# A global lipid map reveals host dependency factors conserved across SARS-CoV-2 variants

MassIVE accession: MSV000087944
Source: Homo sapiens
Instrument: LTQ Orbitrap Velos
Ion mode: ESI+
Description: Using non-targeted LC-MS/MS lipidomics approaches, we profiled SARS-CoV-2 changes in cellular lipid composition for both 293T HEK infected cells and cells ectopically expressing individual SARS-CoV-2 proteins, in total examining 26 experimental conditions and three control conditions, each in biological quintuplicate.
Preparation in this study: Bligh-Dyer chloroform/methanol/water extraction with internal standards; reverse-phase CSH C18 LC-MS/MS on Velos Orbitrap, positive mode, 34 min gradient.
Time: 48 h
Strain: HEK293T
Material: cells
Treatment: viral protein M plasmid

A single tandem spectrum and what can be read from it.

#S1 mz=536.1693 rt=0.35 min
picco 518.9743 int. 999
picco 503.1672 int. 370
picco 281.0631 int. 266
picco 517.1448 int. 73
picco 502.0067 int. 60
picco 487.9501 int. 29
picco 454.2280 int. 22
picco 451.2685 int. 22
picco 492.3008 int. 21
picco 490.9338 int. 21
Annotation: Likely siloxane background ion. A better scan would help confirm this. Estimated probability 0.86.
